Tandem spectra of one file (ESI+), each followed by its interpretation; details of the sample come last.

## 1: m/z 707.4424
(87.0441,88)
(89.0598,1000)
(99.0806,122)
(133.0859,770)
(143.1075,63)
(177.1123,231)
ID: Best ion formula, uncertain: C32H67O16+. Eluted at 3.7 min.
Peaks: 87.0441 C4H7O2+; 89.0598 C4H9O2+; 99.0806 C6H11O+; 133.0859 C6H13O3+; 143.1075 C8H15O2+; 177.1123 C8H17O4+
Candidates for C32H66O16 [M+H]+, with the chance of each: CCC(CO)(COCCOCCOCCOCCOCCOCCO)COCCOCCOCCOCCOCCOCCOCCO (in silico), p=0.15; other, p=0.85

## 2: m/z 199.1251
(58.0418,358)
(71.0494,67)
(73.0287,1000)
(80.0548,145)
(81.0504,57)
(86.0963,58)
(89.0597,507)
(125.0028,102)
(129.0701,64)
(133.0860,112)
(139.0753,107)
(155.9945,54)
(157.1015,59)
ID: Fragments with one fitting formula: 157.1015 C12H13+, 129.0701 C10H9+, 86.0963 C5H12N+. Eluted at 3.1 min.

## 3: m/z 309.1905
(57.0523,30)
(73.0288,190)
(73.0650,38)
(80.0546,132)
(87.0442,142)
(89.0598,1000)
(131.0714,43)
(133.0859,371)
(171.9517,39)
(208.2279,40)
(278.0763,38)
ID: The ion is C14H29O7+. Eluted at 3.1 min.
Peaks: 73.0288 C3H5O2+; 87.0442 C4H7O2+; 89.0598 C4H9O2+; 133.0859 C6H13O3+
Candidates, with the chance of each: heptaethylene glycol, OCCOCCOCCOCCOCCOCCOCCO as [M+H-H2O]+, p=0.30; 21-Crown-7, C1COCCOCCOCCOCCOCCOCCO1 as [M+H]+, p=0.12; C=COCCOCCOCCOCCOCCOCCO as [M+H]+, p=0.03; other, p=0.55

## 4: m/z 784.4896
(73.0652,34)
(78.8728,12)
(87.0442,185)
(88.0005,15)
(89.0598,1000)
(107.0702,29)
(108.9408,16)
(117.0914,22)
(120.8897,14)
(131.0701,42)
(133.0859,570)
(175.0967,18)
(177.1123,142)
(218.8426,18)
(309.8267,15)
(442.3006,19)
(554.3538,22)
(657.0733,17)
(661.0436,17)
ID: [M+NH4]+ of C34H70O18, probably HO-PEG17-OH, OCCOCCOCCOCCOCCOCCOCCOCCOCCOCCOCCOCCOCCOCCOCCOCCOCCO. Class: Organooxygen compounds. Eluted at 3.3 min.
Peaks: 87.0442 C4H7O2+; 89.0598 C4H9O2+; 131.0701 C6H11O3+; 133.0859 C6H13O3+; 177.1123 C8H17O4+
Candidates for C34H70O18 [M+NH4]+, with the chance of each: HO-PEG17-OH, OCCOCCOCCOCCOCCOCCOCCOCCOCCOCCOCCOCCOCCOCCOCCOCCOCCO, p=0.87; other, p=0.13

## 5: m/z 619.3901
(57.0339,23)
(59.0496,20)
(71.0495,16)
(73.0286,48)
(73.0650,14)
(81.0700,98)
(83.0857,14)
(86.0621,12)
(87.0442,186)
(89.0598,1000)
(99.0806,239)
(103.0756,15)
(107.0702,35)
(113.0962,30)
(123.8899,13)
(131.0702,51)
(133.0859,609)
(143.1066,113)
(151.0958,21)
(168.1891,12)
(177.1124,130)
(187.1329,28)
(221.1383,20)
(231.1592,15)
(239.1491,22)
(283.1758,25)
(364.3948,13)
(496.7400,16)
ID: Best ion formula, uncertain: C28H59O14+. Eluted at 3.5 min.
Peaks: 73.0286 C3H5O2+; 81.0700 C6H9+; 87.0442 C4H7O2+; 89.0598 C4H9O2+; 99.0806 C6H11O+; 131.0702 C6H11O3+; 133.0859 C6H13O3+; 143.1066 C8H15O2+; 177.1124 C8H17O4+

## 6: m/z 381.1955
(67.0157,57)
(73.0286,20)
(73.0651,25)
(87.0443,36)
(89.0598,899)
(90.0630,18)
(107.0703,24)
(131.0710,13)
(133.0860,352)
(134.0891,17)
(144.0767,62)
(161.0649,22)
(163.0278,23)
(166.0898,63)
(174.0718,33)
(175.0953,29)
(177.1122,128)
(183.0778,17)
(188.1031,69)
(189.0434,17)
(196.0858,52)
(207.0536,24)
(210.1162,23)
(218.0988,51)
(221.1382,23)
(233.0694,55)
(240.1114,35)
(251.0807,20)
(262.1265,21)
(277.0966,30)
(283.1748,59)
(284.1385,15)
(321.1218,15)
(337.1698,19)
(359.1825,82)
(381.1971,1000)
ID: Fragments with one fitting formula: 144.0767 C5H10N3O2+, 133.0860 C6H13O3+, 89.0598 C4H9O2+. Possible markers: 133.0860 (polyethylene glycol unit), 89.0598 (polyethylene glycol unit). Eluted at 3.3 min.

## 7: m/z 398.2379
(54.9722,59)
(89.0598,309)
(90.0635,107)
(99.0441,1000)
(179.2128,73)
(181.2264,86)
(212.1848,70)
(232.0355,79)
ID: Tentatively C=CC(=O)OCCOCCOCCOCCOCCOCCOCCO (C17H32O9, [M+NH4]+). Eluted at 3.2 min.
Peaks: 89.0598 C4H9O2+; 99.0441 C5H7O2+
Candidates for C17H32O9 [M+NH4]+, with the chance of each: C=CC(=O)OCCOCCOCCOCCOCCOCCOCCO, p=0.63; other, p=0.37

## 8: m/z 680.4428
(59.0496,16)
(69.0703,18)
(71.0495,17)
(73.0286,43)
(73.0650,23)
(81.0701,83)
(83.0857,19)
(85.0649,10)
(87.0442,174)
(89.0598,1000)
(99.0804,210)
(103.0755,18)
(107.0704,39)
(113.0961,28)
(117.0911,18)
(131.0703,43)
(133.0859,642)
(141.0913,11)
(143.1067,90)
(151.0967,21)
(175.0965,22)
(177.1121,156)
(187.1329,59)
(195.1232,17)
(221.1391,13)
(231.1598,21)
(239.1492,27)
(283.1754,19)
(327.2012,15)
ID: Tentatively OCCOCCOCCOCCOCCOCCOCCCCOCCOCCOCCOCCOCCOCCOCCO or a related isomer (C30H62O15, [M+NH4]+). Class: Organooxygen compounds. Eluted at 3.6 min.
Peaks: 73.0286 C3H5O2+; 81.0701 C6H9+; 87.0442 C4H7O2+; 89.0598 C4H9O2+; 99.0804 C6H11O+; 131.0703 C6H11O3+; 133.0859 C6H13O3+; 143.1067 C8H15O2+; 177.1121 C8H17O4+; 187.1329 C10H19O3+
Candidates for C30H62O15 [M+NH4]+, with the chance of each: CCOCCOCCOCCOCCOCCOCCOCCOCCOCCOCCOCCOCCOCCOCCO, p=0.30; OCCOCCOCCOCCOCCOCCOCCCCOCCOCCOCCOCCOCCOCCOCCO, p=0.17; other, p=0.53

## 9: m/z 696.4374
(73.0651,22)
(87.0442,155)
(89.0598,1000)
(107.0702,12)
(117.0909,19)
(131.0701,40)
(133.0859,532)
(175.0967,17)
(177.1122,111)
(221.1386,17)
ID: [M+NH4]+ of C30H62O16, probably HO-PEG15-OH, OCCOCCOCCOCCOCCOCCOCCOCCOCCOCCOCCOCCOCCOCCOCCO. Class: Organooxygen compounds. Eluted at 3.2 min.
Peaks: 87.0442 C4H7O2+; 89.0598 C4H9O2+; 131.0701 C6H11O3+; 133.0859 C6H13O3+; 177.1122 C8H17O4+
Candidates for C30H62O16 [M+NH4]+, with the chance of each: HO-PEG15-OH, OCCOCCOCCOCCOCCOCCOCCOCCOCCOCCOCCOCCOCCOCCOCCO, p=0.89; other, p=0.11

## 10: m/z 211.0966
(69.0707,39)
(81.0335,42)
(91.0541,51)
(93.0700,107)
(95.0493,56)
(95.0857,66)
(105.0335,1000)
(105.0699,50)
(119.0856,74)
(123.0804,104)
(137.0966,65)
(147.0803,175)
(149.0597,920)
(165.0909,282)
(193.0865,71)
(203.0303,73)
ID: Tentatively 2-(2-Hydroxyethoxy)ethyl benzoate, O=C(OCCOCCO)c1ccccc1 (C11H14O4, [M+H]+). Class: Benzene and substituted derivatives. Eluted at 3.4 min.
Peaks: 81.0335 C5H5O+; 91.0541 C7H7+; 93.0700 C7H9+; 95.0493 C6H7O+; 95.0857 C7H11+; 105.0335 C7H5O+; 105.0699 C8H9+; 119.0856 C9H11+ (C2H4O4 lost); 123.0804 C8H11O+ (C3H4O3 lost); 137.0966 C9H13O+ (C2H2O3 lost); 147.0803 C10H11O+ (CH2O2 + H2O lost); 149.0597 C9H9O2+ (C2H6O2 lost); 165.0909 C10H13O2+ (CH2O2 lost); 193.0865 C11H13O3+ (H2O lost)
Candidates for C11H14O4 [M+H]+, with the chance of each: 2-(2-Hydroxyethoxy)ethyl benzoate, O=C(OCCOCCO)c1ccccc1, p=0.52; other, p=0.48

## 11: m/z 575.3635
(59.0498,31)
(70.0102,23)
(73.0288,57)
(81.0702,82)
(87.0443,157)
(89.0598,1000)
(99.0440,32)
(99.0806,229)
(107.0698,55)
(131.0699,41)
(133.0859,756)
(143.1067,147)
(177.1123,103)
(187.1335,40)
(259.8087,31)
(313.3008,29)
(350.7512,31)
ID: Ion C26H55O13+, likely [M+H]+ of C26H54O13; structure open. Class: Organooxygen compounds. Eluted at 3.5 min.
Peaks: 73.0288 C3H5O2+; 81.0702 C6H9+; 87.0443 C4H7O2+; 89.0598 C4H9O2+; 99.0806 C6H11O+; 107.0698 C4H11O3+; 131.0699 C6H11O3+; 133.0859 C6H13O3+; 143.1067 C8H15O2+; 177.1123 C8H17O4+
Candidates for C26H54O13 [M+H]+, with the chance of each: CCC(CO)(COCCOCCOCCOCCOCCO)COCCOCCOCCOCCOCCO (in silico), p=0.11; other, p=0.89

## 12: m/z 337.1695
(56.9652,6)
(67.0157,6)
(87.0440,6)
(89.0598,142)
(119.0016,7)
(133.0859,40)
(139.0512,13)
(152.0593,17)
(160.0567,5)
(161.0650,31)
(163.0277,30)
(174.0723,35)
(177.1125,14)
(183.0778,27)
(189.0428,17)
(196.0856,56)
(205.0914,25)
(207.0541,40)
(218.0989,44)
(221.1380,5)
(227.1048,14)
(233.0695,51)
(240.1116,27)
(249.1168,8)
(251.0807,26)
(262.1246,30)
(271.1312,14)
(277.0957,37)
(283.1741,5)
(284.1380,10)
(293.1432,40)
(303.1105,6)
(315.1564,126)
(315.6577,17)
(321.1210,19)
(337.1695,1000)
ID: Likely calcium adduct ion: CaC17H29O4+. Eluted at 3.1 min.

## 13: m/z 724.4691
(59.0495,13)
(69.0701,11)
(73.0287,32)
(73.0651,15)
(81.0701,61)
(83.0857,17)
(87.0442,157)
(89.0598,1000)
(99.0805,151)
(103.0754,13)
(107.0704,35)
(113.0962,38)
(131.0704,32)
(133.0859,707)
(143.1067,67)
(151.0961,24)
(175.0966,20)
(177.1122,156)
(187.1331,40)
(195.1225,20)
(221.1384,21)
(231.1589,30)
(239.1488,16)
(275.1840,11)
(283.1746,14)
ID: Best ion formula, uncertain: C32H70NO16+. Eluted at 3.6 min.
Peaks: 81.0701 C6H9+; 87.0442 C4H7O2+; 89.0598 C4H9O2+; 99.0805 C6H11O+; 133.0859 C6H13O3+; 143.1067 C8H15O2+; 177.1122 C8H17O4+
Candidates for C32H66O16 [M+NH4]+, with the chance of each: OCCOCCOCCOCCOCCOCCOCCOCCCCOCCOCCOCCOCCOCCOCCOCCO (in silico), p=0.11; CCOCCOCCOCCOCCOCCOCCOCCOCCOCCOCCOCCOCCOCCOCCOCCO, p=0.04; other, p=0.85

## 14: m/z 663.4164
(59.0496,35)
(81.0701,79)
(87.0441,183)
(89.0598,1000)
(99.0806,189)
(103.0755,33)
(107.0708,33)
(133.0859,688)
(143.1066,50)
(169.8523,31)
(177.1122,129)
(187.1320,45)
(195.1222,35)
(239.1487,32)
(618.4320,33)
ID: Ion C30H63O15+, likely [M+H]+ of C30H62O15; structure open. Class: Organooxygen compounds. Eluted at 3.6 min.
Peaks: 81.0701 C6H9+; 87.0441 C4H7O2+; 89.0598 C4H9O2+; 99.0806 C6H11O+; 133.0859 C6H13O3+; 143.1066 C8H15O2+; 177.1122 C8H17O4+; 187.1320 C10H19O3+

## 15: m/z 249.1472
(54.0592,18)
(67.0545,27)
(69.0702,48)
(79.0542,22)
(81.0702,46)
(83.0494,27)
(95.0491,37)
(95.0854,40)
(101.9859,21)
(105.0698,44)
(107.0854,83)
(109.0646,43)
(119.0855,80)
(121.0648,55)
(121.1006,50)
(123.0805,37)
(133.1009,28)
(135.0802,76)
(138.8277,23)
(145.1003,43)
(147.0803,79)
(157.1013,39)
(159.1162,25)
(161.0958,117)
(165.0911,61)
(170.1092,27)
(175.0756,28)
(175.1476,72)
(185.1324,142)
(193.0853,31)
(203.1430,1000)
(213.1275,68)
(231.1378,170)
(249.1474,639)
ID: Neutral losses: H2O to 231.1378, CH2O2 + H2O to 185.1324. Fragments with one fitting formula: 165.0911 C10H13O2+, 135.0802 C9H11O+, 121.0648 C8H9O+, 119.0855 C9H11+, 107.0854 C8H11+. Eluted at 3.5 min.

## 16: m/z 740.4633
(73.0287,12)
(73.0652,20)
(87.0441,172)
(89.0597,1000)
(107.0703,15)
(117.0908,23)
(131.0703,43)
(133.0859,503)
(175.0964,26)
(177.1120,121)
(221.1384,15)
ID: [M+NH4]+ of C32H66O17, probably HO-PEG16-OH, OCCOCCOCCOCCOCCOCCOCCOCCOCCOCCOCCOCCOCCOCCOCCOCCO. Class: Organooxygen compounds. Eluted at 3.3 min.
Peaks: 87.0441 C4H7O2+; 89.0597 C4H9O2+; 131.0703 C6H11O3+; 133.0859 C6H13O3+; 177.1120 C8H17O4+
Candidates for C32H66O17 [M+NH4]+, with the chance of each: HO-PEG16-OH, OCCOCCOCCOCCOCCOCCOCCOCCOCCOCCOCCOCCOCCOCCOCCOCCO, p=0.84; other, p=0.16

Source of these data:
Source given for the study: environmental samples
Acquired on: Q Exactive
Method: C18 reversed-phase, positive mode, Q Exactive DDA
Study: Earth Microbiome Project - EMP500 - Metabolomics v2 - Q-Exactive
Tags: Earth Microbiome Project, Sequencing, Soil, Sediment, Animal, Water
